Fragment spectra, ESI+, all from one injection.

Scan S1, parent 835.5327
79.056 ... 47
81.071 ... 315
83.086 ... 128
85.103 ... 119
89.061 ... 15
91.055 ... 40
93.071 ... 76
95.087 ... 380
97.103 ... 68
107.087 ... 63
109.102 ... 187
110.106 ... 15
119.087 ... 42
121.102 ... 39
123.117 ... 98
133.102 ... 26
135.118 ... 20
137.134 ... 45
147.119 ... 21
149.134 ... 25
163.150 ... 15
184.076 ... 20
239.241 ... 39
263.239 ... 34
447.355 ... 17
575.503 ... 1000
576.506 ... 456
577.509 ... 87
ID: Composition C43H80O13P+; not identified further. RT = 320 s

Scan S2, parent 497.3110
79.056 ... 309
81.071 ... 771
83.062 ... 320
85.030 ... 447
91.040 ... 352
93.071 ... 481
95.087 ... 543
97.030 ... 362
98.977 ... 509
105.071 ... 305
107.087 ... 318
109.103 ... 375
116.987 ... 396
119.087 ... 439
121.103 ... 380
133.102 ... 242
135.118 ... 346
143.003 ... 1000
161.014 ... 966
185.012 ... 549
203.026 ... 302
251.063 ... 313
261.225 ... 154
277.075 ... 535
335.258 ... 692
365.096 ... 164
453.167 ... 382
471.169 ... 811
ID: Ion formula probably C27H45O8+. Some main peaks are unassigned, so the spectrum may be mixed. RT = 292 s

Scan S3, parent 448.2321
83.050 ... 11
105.071 ... 24
107.087 ... 27
111.046 ... 27
119.086 ... 49 C9H11+
129.055 ... 59 C6H9O3+
133.065 ... 1000 C9H9O+
134.070 ... 112
147.065 ... 48 C6H11O4+
151.076 ... 72 C9H11O2+
155.070 ... 109 C8H11O3+
173.083 ... 13
279.123 ... 106 C15H19O5+
280.130 ... 23
297.133 ... 83
298.142 ... 27
433.207 ... 92
ID: Ion formula probably C24H34NO7+. A better scan would help confirm this. RT = 292 s

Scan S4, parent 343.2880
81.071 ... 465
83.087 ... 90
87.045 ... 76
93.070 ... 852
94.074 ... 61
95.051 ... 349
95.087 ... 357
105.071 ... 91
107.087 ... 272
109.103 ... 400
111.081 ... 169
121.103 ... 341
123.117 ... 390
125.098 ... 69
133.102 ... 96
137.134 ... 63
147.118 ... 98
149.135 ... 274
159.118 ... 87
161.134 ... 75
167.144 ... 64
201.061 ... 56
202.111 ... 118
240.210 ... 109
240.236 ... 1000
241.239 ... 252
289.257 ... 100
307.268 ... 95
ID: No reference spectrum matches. Formula: undetermined. Low-mass fragments fit 133.102 C10H13+, 123.117 C9H15+, 111.081 C7H11O+, 93.070 C7H9+, 81.071 C6H9+. RT = 261 s

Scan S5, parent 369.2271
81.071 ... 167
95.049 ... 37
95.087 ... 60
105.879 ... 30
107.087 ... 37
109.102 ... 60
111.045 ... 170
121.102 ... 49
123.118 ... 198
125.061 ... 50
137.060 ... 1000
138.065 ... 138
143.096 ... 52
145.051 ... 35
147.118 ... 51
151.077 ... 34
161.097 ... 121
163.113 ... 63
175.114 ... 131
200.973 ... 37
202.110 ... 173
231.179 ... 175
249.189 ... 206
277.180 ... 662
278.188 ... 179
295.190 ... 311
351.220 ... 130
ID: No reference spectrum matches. Formula: undetermined. Low-mass fragments fit 147.118 C11H15+, 95.087 C7H11+. RT = 241 s

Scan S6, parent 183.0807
95.050 ... 48 C6H7O+ loss of C7H4
105.034 ... 1000 C7H5O+ loss of C6H6
106.037 ... 101
113.964 ... 53
131.974 ... 30
159.969 ... 11
183.080 ... 201 precursor
ID: Likely Benzophenone, O=C(c1ccccc1)c1ccccc1 or a close isomer (C13H10O, [M+H]+). Likely class: Benzene and substituted derivatives. RT = 285 s.
Chance of each structure for C13H10O [M+H]+: Benzophenone, O=C(c1ccccc1)c1ccccc1 (0.46); none of these (0.54)

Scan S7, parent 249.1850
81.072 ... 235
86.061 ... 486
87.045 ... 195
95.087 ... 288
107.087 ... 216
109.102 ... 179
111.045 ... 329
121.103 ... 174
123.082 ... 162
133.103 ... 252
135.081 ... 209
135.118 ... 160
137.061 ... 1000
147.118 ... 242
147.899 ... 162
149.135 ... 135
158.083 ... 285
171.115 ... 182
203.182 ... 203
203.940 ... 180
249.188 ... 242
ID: Ion formula probably C16H25O2+. RT = 267 s

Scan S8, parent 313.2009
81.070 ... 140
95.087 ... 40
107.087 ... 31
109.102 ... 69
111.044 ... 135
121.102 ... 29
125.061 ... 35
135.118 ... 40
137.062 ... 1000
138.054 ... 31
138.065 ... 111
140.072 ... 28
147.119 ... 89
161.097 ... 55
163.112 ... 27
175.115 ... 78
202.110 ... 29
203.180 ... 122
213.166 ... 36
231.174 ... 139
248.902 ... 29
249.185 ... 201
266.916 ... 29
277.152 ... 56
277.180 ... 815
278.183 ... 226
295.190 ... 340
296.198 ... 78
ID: Ion C17H29O5+, likely [M+H]+ of C17H28O5; structure open. RT = 267 s

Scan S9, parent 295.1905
81.070 ... 85 C6H9+
95.086 ... 37
107.086 ... 28
109.065 ... 30
109.102 ... 30
111.044 ... 124 C6H7O2+
121.101 ... 40 C9H13+
125.060 ... 37
133.065 ... 86 C9H9O+
133.101 ... 30
135.117 ... 52 C10H15+
137.060 ... 1000 C8H9O2+
138.063 ... 126
147.117 ... 61 C11H15+
149.096 ... 34
151.075 ... 30
161.096 ... 70 C11H13O+
163.112 ... 29
165.091 ... 27
175.112 ... 46 C12H15O+
203.179 ... 68 C15H23+ loss of C2H4O4
213.164 ... 29
231.174 ... 114 C16H23O+ loss of CH2O2 + H2O
232.928 ... 32
249.184 ... 99
277.180 ... 358
278.183 ... 88
295.189 ... 146 precursor
ID: Ion C17H27O4+, likely [M+H]+ of C17H26O4; structure open. RT = 265 s

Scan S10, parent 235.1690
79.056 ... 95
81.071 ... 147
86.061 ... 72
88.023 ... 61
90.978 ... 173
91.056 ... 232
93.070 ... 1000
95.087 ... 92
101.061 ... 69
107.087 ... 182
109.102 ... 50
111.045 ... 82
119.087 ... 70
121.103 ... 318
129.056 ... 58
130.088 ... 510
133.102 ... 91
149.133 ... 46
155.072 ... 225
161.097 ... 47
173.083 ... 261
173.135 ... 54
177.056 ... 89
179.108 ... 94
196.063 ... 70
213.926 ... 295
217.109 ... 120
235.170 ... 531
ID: Ion C15H23O2+, likely [M+H]+ of C15H22O2; structure open. RT = 251 s

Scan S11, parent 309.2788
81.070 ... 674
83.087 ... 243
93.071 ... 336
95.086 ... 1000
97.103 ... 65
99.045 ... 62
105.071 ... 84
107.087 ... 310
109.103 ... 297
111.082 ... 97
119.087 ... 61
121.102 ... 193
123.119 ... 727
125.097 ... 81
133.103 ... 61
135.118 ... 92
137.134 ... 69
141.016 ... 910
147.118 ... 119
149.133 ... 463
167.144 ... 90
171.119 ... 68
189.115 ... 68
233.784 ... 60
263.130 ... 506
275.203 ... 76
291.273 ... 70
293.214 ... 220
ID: Ion C20H37O2+, likely [M+H]+ of C20H36O2; structure open. RT = 253 s

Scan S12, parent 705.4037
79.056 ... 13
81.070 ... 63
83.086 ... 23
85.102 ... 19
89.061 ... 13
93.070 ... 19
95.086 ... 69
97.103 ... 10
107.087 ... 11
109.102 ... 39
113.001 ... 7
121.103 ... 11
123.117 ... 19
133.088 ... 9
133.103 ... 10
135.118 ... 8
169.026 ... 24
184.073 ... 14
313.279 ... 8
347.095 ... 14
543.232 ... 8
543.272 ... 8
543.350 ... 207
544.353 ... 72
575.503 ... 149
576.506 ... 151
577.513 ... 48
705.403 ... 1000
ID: Composition C33H62NaO14+; not identified further. A better scan would help confirm this. RT = 324 s

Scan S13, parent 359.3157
81.070 ... 571 C6H9+
83.086 ... 392 C6H11+
85.102 ... 601 C6H13+
95.086 ... 945 C7H11+
96.089 ... 91
97.102 ... 483 C7H13+
98.106 ... 47
99.118 ... 50
105.035 ... 97
107.087 ... 52
109.102 ... 582 C8H13+
110.106 ... 49
111.117 ... 235 C8H15+
121.103 ... 44
123.117 ... 335 C9H15+
129.019 ... 64
135.119 ... 51
137.133 ... 140 C10H17+
151.148 ... 74 C11H19+
163.075 ... 260
267.268 ... 141
268.277 ... 47
279.233 ... 73 C18H31O2+ loss of C3H12O2
285.279 ... 110
297.244 ... 64 C18H33O3+ loss of C3H10O
341.266 ... 51
341.305 ... 1000
342.308 ... 301
ID: Probably MG 18:0, C21H42O4, as [M+H]+. RT = 324 s

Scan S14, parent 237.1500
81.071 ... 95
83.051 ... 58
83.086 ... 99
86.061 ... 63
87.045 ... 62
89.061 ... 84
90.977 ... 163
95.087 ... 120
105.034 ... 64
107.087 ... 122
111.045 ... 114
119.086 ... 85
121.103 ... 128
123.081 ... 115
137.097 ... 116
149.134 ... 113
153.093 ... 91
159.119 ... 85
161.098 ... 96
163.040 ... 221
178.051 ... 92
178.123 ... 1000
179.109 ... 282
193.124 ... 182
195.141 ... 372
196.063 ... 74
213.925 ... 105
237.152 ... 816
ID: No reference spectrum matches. Formula: undetermined. Mass differences fit C2H2O to 195.141. Low-mass fragments fit 149.134 C11H17+, 137.097 C9H13O+, 123.081 C8H11O+, 119.086 C9H11+, 87.045 C4H7O2+, 83.086 C6H11+. RT = 247 s

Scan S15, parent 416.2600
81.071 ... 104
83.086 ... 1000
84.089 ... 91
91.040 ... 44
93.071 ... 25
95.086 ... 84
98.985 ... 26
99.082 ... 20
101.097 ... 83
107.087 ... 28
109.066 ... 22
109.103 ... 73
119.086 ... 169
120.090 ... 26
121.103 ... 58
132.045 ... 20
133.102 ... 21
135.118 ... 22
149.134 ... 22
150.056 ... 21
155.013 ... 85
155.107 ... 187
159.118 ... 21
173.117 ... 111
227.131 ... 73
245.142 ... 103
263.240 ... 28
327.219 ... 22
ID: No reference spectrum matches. Formula: undetermined. Low-mass fragments fit 119.086 C9H11+, 101.097 C6H13O+, 95.086 C7H11+, 83.086 C6H11+. RT = 324 s

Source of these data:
Organism or sample type: Zea mays
Acquired on: Q-Exactive
Sample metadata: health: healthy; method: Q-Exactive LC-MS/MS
Dataset: 3D-Maize I
MassIVE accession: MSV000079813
